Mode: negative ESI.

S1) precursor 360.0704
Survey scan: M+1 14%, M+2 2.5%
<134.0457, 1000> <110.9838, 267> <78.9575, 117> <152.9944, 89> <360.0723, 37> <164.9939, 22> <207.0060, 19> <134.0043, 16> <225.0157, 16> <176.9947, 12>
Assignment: Likely COP(=O)(O)OCC1OC(n2cnc3c(N)ncnc32)C(O)C1O (C11H16N5O7P, [M-H]-). Likely class: Purine nucleotides. (p = 0.72). tR 3.9 min. CE 35.
Structure candidates for C11H16N5O7P [M-H]-, most likely first: COP(=O)(O)OCC1OC(n2cnc3c(N)ncnc32)C(O)C1O (0.72); COP(=O)(O)OC1C(CO)OC(n2cnc3c(N)ncnc32)C1O (0.03); none of these (0.25)
Peaks: 134.0457: C4H8NO4-; 360.0723: C11H15N5O7P- (precursor)

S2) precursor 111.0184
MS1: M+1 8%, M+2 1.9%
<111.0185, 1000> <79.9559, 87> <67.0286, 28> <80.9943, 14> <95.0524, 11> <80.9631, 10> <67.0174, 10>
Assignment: Likely inorganic or metal-containing ion. (p = 0.80). tR 4.1 min. CE 35.

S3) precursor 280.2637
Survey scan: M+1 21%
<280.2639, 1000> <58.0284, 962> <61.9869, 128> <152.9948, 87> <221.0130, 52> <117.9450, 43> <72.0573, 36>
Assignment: Best ion formula, uncertain: C18H34NO-. tR 4.0 min. CE 35.

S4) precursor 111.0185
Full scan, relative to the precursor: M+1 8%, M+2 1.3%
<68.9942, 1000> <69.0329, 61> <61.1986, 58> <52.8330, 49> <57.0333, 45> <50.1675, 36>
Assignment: Likely inorganic or metal-containing ion. A better scan would help confirm this. (p = 0.78). tR 4.1 min. CE 35.

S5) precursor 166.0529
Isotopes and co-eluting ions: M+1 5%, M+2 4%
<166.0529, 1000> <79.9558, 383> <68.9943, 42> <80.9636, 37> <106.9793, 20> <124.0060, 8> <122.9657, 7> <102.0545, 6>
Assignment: Likely inorganic or metal-containing ion. A better scan would help confirm this. (p = 0.78). tR 4.0 min. CE 35.

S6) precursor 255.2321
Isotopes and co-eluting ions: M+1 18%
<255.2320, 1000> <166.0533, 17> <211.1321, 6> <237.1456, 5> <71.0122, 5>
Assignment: Best ion formula, uncertain: C16H31O2-. tR 4.2 min. CE 35.

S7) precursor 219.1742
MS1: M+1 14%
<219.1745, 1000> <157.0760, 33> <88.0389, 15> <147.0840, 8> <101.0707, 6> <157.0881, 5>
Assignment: Ion formula C15H23O-; adduct and structure open. A better scan would help confirm this. tR 4.2 min. CE 35.

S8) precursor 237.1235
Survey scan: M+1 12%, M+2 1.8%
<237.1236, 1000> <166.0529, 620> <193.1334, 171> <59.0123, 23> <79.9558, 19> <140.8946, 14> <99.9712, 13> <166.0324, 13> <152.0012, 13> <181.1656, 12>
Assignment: Best ion formula, uncertain: C12H17N2O3-. A better scan would help confirm this. tR 4.0 min. CE 35.

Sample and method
Source: Mus musculus
MS platform: Thermo Q Exactive Orbitrap
Health: diabetic pregnancy (hyperglycemic)
Genotype: Akita diabetic dam
Material: fetal heart
Treatment: 13C-glucose infusion of dam for 3 hours
Time: embryonic day 12
Sample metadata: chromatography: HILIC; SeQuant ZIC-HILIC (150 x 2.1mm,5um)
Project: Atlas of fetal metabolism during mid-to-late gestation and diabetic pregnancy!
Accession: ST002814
